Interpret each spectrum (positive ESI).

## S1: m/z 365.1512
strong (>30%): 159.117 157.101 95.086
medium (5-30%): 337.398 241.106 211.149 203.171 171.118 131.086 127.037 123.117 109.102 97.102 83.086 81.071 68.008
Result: Fragments with one fitting formula: 171.118 C13H15+, 159.117 C12H15+, 157.101 C12H13+, 131.086 C10H11+, 123.117 C9H15+, 109.102 C8H13+, 97.102 C7H13+, 95.086 C7H11+, 83.086 C6H11+, 81.071 C6H9+. Formula candidates: C24H22NaO2+ (80% of fragment height). tR 10.7 min.

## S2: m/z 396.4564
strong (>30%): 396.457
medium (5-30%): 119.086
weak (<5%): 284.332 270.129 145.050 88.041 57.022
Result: Best ion formula, uncertain: C27H58N+. tR 10.7 min.

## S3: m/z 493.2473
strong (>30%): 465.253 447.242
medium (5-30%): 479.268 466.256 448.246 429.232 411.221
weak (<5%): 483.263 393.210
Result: Losses from the precursor: CO to 465.253, CH2O2 to 447.242, CH2O2 + H2O to 429.232. Formula candidates: C24H37N4O5S+ (75% of fragment height). tR 10.2 min.

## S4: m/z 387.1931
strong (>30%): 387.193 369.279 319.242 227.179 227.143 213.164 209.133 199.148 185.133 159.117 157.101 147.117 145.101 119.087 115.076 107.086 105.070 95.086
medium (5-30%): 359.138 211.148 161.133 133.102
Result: Fragments with one fitting formula: 161.133 C12H17+, 159.117 C12H15+, 157.101 C12H13+, 147.117 C11H15+, 145.101 C11H13+, 115.076 C6H11O2+, 107.086 C8H11+, 105.070 C8H9+, 95.086 C7H11+. tR 10.6 min.

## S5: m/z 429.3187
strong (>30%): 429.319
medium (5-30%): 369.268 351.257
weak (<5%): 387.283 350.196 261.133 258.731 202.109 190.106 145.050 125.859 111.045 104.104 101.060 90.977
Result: Fragments with one fitting formula: 145.050 C6H9O4+, 111.045 C6H7O2+, 101.060 C5H9O2+. tR 11.2 min.

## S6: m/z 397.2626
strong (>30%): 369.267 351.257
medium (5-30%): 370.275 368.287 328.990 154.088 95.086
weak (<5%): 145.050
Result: Losses from the precursor: CO to 369.267, CH2O2 to 351.257. Fragments with one fitting formula: 95.086 C7H11+. tR 11.2 min.

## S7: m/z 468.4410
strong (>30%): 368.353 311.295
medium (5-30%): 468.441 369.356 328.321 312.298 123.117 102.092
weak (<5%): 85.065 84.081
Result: [M+H]+ of C29H57NO3; probably CCCCCCCCCCCCCCCCCC(=O)OCCN1C(C)(C)CC(O)CC1(C)C or a near isomer. Likely class: Fatty Acyls. Confidence 0.70. tR 10.4 min.
Chance of each structure for C29H57NO3 [M+H]+: CCCCCCCCCCCCCCCCCC(=O)OCCN1C(C)(C)CC(O)CC1(C)C: 70%; something else: 30%
Peak formulas, by exact mass: 102.092 C5H12NO+; 123.117 C9H15+; 311.295 C20H39O2+ loss of C9H19NO; 328.321 C20H42NO2+ loss of C9H16O; 368.353 C23H46NO2+ loss of C6H12O; 468.441 precursor

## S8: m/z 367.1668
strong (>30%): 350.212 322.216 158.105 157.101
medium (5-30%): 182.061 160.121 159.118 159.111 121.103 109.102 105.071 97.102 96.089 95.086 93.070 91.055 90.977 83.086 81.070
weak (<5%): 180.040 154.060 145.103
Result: Fragments with one fitting formula: 157.101 C12H13+, 109.102 C8H13+, 105.071 C8H9+, 97.102 C7H13+, 95.086 C7H11+, 93.070 C7H9+, 91.055 C7H7+, 83.086 C6H11+, 81.070 C6H9+. Commonly read as 91.055 (benzyl or tropylium), though other structures fit. tR 10.8 min.

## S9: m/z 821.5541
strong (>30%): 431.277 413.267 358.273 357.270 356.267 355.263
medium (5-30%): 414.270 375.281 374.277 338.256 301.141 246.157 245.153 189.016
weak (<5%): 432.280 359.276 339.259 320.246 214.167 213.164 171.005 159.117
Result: Best ion formula, uncertain: C48H78NaO9+. Confidence 0.58. tR 10.2 min.
Chance of each structure for C48H78O9 [M+Na]+: CC(CCC(=O)OC1CCC2(C)C(C1)CC(O)C1C2CC(O)C2(C)C(C(C)CCC(=O)O)CCC12)C1CCC2C3C(O)CC4CC(O)CCC4(C)C3CC(O)C12C: 19%; something else: 81%
Peak formulas, by exact mass: 159.117 C12H15+; 189.016 C8H6NaO4+; 245.153 C16H21O2+; 301.141 C16H22NaO4+; 355.263 C24H35O2+; 413.267 C24H38NaO4+; 431.277 C24H40NaO5+

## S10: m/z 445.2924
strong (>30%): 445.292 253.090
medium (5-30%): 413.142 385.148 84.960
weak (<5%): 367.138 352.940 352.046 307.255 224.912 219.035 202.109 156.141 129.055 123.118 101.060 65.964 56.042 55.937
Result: Fragments with one fitting formula: 129.055 C6H9O3+, 123.118 C9H15+, 101.060 C5H9O2+. tR 10.7 min.

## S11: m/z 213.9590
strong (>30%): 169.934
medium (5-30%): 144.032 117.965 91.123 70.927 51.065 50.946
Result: Likely inorganic or metal-containing ion. Confidence 0.65. tR 12.9 min.

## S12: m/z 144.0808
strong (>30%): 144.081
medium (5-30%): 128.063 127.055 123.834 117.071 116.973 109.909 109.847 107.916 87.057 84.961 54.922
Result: The ion is C10H10N+. A better scan would help confirm this. tR 12.9 min.

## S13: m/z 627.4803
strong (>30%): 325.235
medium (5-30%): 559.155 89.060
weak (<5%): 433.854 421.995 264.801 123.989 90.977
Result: The ion is C34H68NaO8+. A better scan would help confirm this. Confidence 0.97. tR 11.0 min.
Peak formulas, by exact mass: 325.235 C17H34NaO4+

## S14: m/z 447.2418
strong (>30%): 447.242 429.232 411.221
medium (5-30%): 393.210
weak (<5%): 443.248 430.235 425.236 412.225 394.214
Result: Losses from the precursor: H2O to 429.232, 2 H2O to 411.221, 3 H2O to 393.210. tR 10.2 min.

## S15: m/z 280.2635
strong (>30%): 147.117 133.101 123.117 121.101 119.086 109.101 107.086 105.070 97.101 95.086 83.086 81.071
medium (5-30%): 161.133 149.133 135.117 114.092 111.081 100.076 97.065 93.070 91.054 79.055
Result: A weak lead: FA 18:2 amide, C18H33NO, [M+H]+. Confidence 0.64. tR 11.2 min.
Peak formulas, by exact mass: 79.055 C6H7+; 81.071 C6H9+ loss of C12H25NO; 83.086 C6H11+ loss of C12H23NO; 91.054 C7H7+ loss of C11H27NO; 93.070 C7H9+ loss of C11H25NO; 95.086 C7H11+ loss of C11H23NO; 97.065 C6H9O+ loss of C12H25N; 97.101 C7H13+ loss of C11H21NO; 100.076 C5H10NO+ loss of C13H24; 105.070 C8H9+ loss of C10H25NO; 107.086 C8H11+ loss of C10H23NO; 109.101 C8H13+ loss of C10H21NO; 111.081 C7H11O+ loss of C11H23N; 114.092 C6H12NO+ loss of C12H22; 119.086 C9H11+ loss of C9H23NO; 121.101 C9H13+ loss of C9H21NO; 123.117 C9H15+ loss of C9H19NO; 133.101 C10H13+ loss of C8H21NO; 135.117 C10H15+ loss of C8H19NO; 147.117 C11H15+ loss of C7H19NO; 149.133 C11H17+ loss of C7H17NO

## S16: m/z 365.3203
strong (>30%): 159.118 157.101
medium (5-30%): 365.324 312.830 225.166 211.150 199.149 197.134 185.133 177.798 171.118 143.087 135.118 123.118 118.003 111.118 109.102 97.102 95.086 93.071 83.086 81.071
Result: Best ion formula, uncertain: C27H41+. Confidence 0.78. tR 10.8 min.
Peak formulas, by exact mass: 81.071 C6H9+; 83.086 C6H11+; 93.071 C7H9+; 95.086 C7H11+; 97.102 C7H13+; 109.102 C8H13+; 111.118 C8H15+; 123.118 C9H15+; 135.118 C10H15+; 143.087 C11H11+; 157.101 C12H13+; 159.118 C12H15+; 171.118 C13H15+ loss of C14H26; 185.133 C14H17+ loss of C13H24; 197.134 C15H17+ loss of C12H24; 199.149 C15H19+ loss of C12H22; 365.324 precursor

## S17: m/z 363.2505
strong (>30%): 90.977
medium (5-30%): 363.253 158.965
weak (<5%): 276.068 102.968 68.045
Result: Best ion formula, uncertain: C20H36NaO4+. Some main peaks are unassigned, so the spectrum may be mixed. tR 10.6 min.

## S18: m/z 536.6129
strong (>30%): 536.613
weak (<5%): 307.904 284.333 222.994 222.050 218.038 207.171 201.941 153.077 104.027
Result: Best ion formula, uncertain: C37H78N+. tR 10.1 min.

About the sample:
Instrument: Thermo Fusion
This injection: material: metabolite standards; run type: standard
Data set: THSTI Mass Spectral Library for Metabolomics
Keywords: metabolomics, standards
